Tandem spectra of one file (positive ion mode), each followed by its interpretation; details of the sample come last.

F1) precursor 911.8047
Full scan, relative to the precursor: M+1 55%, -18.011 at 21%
strong (>30%): 911.8053 [precursor]
medium (5-30%): 81.0702 [C6H9+] 91.9522 95.0862 [C7H11+] 97.1016 [C7H13+] 605.5516 [C39H73O4+] 607.5677 [C39H75O4+] 627.5331 [C41H71O4+] 629.5494 [C41H73O4+]
weak (<5%): 83.0861 [C6H11+] 109.1017 [C8H13+] 577.5268 599.5098 [C39H67O4+] 633.5900 655.5685 [C43H75O4+] 742.0389 811.1709 894.1758
Best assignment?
Best ion formula, uncertain: C59H107O6+. RT = 21.7 min Collision energy 27.5.

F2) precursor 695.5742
strong (>30%): 147.1172 [C11H15+] 161.1330 [C12H17+] 327.2306 [C20H32NaO2+] 397.3835 398.3869 695.5776 [precursor]
medium (5-30%): 57.0704 [C4H9+] 71.0858 [C5H11+] 81.0701 [C6H9+] 91.9497 95.0860 [C7H11+] 109.1016 [C8H13+] 121.1015 [C9H13+] 123.1174 [C9H15+] 135.1174 [C10H15+] 149.1334 [C11H17+] 162.1363 243.2134
Annotation?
Best ion formula, uncertain: C47H76NaO2+. The spectrum may be mixed. RT = 21.7 min Collision energy 27.5.

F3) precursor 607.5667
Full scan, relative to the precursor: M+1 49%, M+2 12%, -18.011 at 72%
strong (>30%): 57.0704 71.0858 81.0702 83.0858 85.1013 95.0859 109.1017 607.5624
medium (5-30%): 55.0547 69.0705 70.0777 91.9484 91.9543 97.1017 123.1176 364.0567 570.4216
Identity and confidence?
Formula candidates: C39H75O4+ 0.81. If right, neutral C39H74O4, [M+H]+. Under C39H75O4+: assigned ions: 123.1176 C9H15+, 109.1017 C8H13+, 97.1017 C7H13+, 95.0859 C7H11+, 85.1013 C6H13+, 83.0858 C6H11+, 81.0702 C6H9+, 71.0858 C5H11+, 69.0705 C5H9+, 57.0704 C4H9+, 55.0547 C4H7+. RT = 21.7 min Collision energy 27.5.

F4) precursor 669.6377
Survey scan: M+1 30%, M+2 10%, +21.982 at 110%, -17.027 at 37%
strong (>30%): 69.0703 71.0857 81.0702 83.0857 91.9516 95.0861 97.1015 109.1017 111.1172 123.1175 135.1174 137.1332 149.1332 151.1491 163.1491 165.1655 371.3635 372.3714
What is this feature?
Composition C45H82NO2+; not identified further. Likely class: Steroids and steroid derivatives. The selected precursor is its M+1 isotope peak. RT = 21.7 min Collision energy 27.5.

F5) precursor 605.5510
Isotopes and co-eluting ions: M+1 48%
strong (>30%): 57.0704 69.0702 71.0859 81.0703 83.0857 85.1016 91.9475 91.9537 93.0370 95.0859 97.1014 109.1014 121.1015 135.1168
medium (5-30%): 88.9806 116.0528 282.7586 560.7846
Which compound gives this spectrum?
No confident match or formula. RT = 21.8 min Collision energy 27.5.

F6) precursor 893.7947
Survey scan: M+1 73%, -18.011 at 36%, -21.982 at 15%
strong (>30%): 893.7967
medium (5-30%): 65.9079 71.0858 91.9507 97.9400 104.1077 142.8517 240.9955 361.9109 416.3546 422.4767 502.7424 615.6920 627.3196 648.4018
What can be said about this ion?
Composition C57H106NaO5+; not identified further. This ion alone may not settle the call. RT = 21.8 min Collision energy 27.5.

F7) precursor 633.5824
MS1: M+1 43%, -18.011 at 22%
strong (>30%): 57.0704 [C4H9+] 81.0703 [C6H9+] 83.0856 [C6H11+] 91.9534 93.0372 95.0859 [C7H11+] 97.1016 [C7H13+] 109.1017 [C8H13+]
medium (5-30%): 67.0547 [C5H7+] 69.0701 [C5H9+] 71.0858 [C5H11+] 85.1015 [C6H13+] 111.1172 [C8H15+] 162.8201 389.9082 414.9318 485.6993 552.2177
Identity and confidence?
Composition C41H77O4+; not identified further. Likely class: Glycerolipids. A better scan would help confirm this. RT = 21.8 min Collision energy 27.5.

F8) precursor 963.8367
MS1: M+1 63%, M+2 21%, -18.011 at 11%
strong (>30%): 963.8389 [precursor]
medium (5-30%): 81.0705 [C6H9+] 91.9501 95.0861 [C7H11+] 601.5226 623.5085 659.5994 661.6198 [C43H81O4+] 681.5849 683.6021
weak (<5%): 97.1019 [C7H13+] 107.0872 107.0931 109.1019 [C8H13+] 131.0605 402.6878 505.5669
Annotation?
Composition C61H112NaO6+; not identified further. Likely class: Glycerolipids. RT = 21.8 min Collision energy 27.5.

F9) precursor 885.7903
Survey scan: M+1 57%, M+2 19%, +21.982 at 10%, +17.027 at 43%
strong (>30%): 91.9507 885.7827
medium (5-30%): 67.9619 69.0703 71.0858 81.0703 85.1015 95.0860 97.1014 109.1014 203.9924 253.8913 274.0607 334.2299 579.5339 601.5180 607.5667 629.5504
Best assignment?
Unassigned. RT = 21.8 min Collision energy 27.5.

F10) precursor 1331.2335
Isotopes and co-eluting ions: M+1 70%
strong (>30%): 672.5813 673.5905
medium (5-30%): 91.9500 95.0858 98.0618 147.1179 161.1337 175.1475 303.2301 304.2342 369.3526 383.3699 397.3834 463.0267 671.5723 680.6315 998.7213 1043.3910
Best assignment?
No confident match or formula. RT = 21.8 min Collision energy 27.5.

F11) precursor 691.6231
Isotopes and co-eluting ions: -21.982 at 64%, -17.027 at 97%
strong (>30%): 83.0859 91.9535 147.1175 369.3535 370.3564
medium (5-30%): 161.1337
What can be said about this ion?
Composition C47H80NO2+; not identified further. The selected precursor is its M+1 isotope peak. RT = 21.8 min Collision energy 27.5.

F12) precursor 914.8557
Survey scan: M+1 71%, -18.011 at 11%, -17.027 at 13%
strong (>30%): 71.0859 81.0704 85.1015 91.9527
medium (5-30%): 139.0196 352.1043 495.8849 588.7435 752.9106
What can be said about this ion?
Composition C59H112NO5+; not identified further. A better scan would help confirm this. RT = 21.8 min Collision energy 27.5.

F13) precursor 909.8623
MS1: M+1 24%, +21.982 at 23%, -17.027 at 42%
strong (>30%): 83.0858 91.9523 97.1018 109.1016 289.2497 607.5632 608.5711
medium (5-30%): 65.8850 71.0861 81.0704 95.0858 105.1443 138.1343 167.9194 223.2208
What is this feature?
Composition C56H113N2O6+; not identified further. This ion alone may not settle the call. RT = 21.8 min Collision energy 27.5.

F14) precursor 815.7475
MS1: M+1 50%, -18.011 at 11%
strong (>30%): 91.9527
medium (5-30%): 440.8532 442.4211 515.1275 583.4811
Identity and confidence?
Best ion formula, uncertain: C51H100NaO5+. This ion alone may not settle the call. Some main peaks are unassigned, so the spectrum may be mixed. RT = 21.8 min Collision energy 27.5.

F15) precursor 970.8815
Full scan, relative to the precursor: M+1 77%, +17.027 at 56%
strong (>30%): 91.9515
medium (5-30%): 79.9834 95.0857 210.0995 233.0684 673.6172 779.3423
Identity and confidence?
Best ion formula, uncertain: C62H116NO6+. Some main peaks are unassigned, so the spectrum may be mixed. RT = 21.8 min Collision energy 27.5.

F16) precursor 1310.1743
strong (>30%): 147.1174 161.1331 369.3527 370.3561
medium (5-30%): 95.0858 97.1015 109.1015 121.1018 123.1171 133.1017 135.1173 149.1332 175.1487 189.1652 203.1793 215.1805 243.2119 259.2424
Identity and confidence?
Not annotated. RT = 21.8 min Collision energy 27.5.

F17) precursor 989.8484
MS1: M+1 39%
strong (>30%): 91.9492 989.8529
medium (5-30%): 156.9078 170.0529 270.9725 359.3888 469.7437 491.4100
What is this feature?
Composition C63H114NaO6+; not identified further. A better scan would help confirm this. Some main peaks are unassigned, so the spectrum may be mixed. RT = 21.8 min Collision energy 27.5.

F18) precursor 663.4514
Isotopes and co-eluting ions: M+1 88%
strong (>30%): 495.2674 [C30H40O4P+ loss of C12H24] 551.3308 [C34H48O4P+ loss of C8H16]
medium (5-30%): 57.0703 [C4H9+] 91.9540 95.0859 [C7H11+] 262.7980 321.8841 439.2032 [C26H32O4P+] 607.3926 [C38H56O4P+ loss of C4H8]
weak (<5%): 70.0798
Identity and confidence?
[M+H]+ of C42H63O4P; probably Tris(2,4-di-tert-butylphenyl)phosphate, CC(C)(C)c1ccc(OP(=O)(Oc2ccc(C(C)(C)C)cc2C(C)(C)C)Oc2ccc(C(C)(C)C)cc2C(C)(C)C)c(C(C)(C)C)c1 or a near isomer. Likely class: Organic phosphoric acids and derivatives. RT = 21.8 min Collision energy 27.5.
Possible structures for C42H63O4P [M+H]+ (probability): Tris(2,4-di-tert-butylphenyl)phosphate, CC(C)(C)c1ccc(OP(=O)(Oc2ccc(C(C)(C)C)cc2C(C)(C)C)Oc2ccc(C(C)(C)C)cc2C(C)(C)C)c(C(C)(C)C)c1 (0.48) | tris(3,5-ditert-butylphenyl) phosphate, CC(C)(C)c1cc(OP(=O)(Oc2cc(C(C)(C)C)cc(C(C)(C)C)c2)Oc2cc(C(C)(C)C)cc(C(C)(C)C)c2)cc(C(C)(C)C)c1 (0.04) | not listed (0.48)

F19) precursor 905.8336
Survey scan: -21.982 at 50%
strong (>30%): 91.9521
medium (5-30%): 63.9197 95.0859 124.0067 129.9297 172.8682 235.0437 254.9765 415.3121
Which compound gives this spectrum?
Best ion formula, uncertain: C57H110NO6+. The selected precursor is its M+1 isotope peak. RT = 21.8 min Collision energy 27.5.

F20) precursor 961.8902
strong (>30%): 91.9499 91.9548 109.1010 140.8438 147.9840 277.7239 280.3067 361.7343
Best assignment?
Best ion formula, uncertain: C60H117N2O6+. This ion alone may not settle the call. Some main peaks are unassigned, so the spectrum may be mixed. RT = 21.8 min Collision energy 27.5.

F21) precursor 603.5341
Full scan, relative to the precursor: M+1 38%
strong (>30%): 57.0703 [C4H9+] 69.0702 [C5H9+] 81.0703 [C6H9+] 83.0858 [C6H11+] 85.1014 [C6H13+] 91.9480 91.9541 95.0860 [C7H11+] 97.1014 [C7H13+] 109.1022 [C8H13+] 114.8916 121.1016 [C9H13+] 161.0988 319.6794 337.7678 499.3268 544.0123 603.5322 [precursor]
Annotation?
Best ion formula, uncertain: C39H71O4+. RT = 21.8 min Collision energy 27.5.

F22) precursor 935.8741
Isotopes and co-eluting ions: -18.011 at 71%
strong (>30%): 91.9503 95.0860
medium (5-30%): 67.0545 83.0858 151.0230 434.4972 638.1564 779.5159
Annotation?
Best ion formula, uncertain: C58H115N2O6+. This ion alone may not settle the call. Some main peaks are unassigned, so the spectrum may be mixed. RT = 21.8 min Collision energy 27.5.

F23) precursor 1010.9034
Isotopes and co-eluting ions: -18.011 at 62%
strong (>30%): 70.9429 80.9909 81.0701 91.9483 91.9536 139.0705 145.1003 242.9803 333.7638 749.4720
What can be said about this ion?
Best ion formula, uncertain: C65H120NO6+. A better scan would help confirm this. Some main peaks are unassigned, so the spectrum may be mixed. RT = 21.8 min Collision energy 27.5.

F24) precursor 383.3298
strong (>30%): 383.3313 [precursor]
medium (5-30%): 71.0857 [C5H11+] 81.0702 [C6H9+] 91.9479 91.9540 95.0858 [C7H11+] 97.1016 [C7H13+] 109.1015 [C8H13+] 135.1174 [C10H15+] 147.1173 [C11H15+] 149.1332 [C11H17+] 161.1337 [C12H17+] 175.1489 [C13H19+] 243.2129 [C18H27+ loss of C9H16O]
weak (<5%): 107.0858 [C8H11+] 121.1016 [C9H13+] 163.1487 [C12H19+] 189.1636 [C14H21+ loss of C13H22O]
What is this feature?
Best ion formula, uncertain: C27H43O+. Likely class: Steroids and steroid derivatives. The spectrum may be mixed. RT = 21.8 min Collision energy 27.5.

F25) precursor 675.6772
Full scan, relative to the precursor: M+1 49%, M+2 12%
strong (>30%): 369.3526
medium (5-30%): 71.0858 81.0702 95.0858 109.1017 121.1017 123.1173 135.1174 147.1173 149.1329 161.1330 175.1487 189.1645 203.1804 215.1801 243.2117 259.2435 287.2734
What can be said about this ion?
Formula candidates: C44H87N2O2+ 0.50; C49H87+ 0.47. RT = 21.9 min Collision energy 27.5.

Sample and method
Instrument: Thermo Q Exactive Orbitrap
Run type: pooled QC
Sample: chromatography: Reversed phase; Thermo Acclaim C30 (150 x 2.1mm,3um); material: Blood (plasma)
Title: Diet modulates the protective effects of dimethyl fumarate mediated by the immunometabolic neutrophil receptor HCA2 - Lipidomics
